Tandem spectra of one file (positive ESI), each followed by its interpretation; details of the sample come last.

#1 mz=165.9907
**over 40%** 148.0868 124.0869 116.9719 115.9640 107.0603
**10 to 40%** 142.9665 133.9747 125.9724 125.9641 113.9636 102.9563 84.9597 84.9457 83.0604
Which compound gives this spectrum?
Likely inorganic or metal-containing ion. This scan alone may not settle the call. (p = 0.72). RT 6.0 min.

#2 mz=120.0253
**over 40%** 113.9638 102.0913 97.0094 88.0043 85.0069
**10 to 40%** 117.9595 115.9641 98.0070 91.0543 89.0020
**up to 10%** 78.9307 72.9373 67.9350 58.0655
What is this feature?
No confident match or formula. RT 6.0 min.

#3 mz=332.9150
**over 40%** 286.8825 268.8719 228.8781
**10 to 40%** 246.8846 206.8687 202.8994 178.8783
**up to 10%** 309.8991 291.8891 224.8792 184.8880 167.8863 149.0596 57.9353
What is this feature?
Likely inorganic or metal-containing ion. (p = 0.80). RT 6.0 min.

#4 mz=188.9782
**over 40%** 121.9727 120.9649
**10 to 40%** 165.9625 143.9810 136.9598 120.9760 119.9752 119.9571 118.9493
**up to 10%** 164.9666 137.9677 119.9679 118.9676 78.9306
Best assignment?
Likely inorganic or metal-containing ion. (p = 0.80). RT 6.1 min.

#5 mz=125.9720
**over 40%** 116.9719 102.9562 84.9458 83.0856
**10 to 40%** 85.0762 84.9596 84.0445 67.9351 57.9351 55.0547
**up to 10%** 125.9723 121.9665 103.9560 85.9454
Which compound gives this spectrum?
Likely inorganic or metal-containing ion. (p = 0.80). RT 6.1 min.

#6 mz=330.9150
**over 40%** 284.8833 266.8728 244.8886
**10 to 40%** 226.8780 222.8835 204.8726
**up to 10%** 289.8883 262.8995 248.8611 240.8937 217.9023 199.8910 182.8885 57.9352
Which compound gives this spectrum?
Likely inorganic or metal-containing ion. (p = 0.80). RT 6.1 min.

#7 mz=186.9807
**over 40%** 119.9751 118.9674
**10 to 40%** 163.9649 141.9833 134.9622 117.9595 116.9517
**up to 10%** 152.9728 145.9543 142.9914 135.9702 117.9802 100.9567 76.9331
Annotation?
Likely inorganic or metal-containing ion. (p = 0.80). RT 6.1 min.

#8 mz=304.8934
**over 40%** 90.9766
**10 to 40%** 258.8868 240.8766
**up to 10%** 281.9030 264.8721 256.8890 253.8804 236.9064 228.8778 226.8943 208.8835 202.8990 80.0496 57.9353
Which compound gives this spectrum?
Likely inorganic or metal-containing ion. (p = 0.80). RT 6.1 min.

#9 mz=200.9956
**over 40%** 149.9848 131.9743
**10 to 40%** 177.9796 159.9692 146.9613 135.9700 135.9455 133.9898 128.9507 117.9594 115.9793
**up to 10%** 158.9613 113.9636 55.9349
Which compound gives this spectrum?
Likely inorganic or metal-containing ion. (p = 0.80). RT 6.1 min.

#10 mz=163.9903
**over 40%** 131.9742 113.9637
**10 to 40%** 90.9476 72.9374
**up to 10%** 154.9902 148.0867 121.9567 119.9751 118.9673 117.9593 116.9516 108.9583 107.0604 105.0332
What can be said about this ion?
Likely inorganic or metal-containing ion. (p = 0.80). RT 6.1 min.

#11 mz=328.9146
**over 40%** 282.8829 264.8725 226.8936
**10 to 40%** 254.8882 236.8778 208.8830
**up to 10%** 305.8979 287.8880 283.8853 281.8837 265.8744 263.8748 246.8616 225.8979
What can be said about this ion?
Likely inorganic or metal-containing ion. (p = 0.80). RT 6.1 min.

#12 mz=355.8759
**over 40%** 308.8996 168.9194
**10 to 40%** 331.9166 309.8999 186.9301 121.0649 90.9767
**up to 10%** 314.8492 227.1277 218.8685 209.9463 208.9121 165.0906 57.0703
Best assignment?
Likely inorganic or metal-containing ion. (p = 0.80). RT 6.1 min.

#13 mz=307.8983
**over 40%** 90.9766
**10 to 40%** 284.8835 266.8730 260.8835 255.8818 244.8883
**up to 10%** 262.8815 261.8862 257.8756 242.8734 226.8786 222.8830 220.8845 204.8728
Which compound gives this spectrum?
Likely inorganic or metal-containing ion. (p = 0.80). RT 6.1 min.

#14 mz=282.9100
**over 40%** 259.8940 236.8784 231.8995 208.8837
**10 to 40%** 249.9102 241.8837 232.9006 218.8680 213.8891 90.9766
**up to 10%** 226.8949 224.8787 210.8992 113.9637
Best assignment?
Likely inorganic or metal-containing ion. (p = 0.80). RT 6.1 min.

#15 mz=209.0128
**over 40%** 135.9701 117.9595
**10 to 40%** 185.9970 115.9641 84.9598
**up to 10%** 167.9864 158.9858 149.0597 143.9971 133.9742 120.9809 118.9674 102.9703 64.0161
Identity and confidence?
Likely inorganic or metal-containing ion. (p = 0.80). RT 6.1 min.

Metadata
Acquired on: Q Exactive
Run type: blank
Method: C18 RP UHPLC positive, Q Exactive
Project: Neurogerm Core buffer-stored samples.
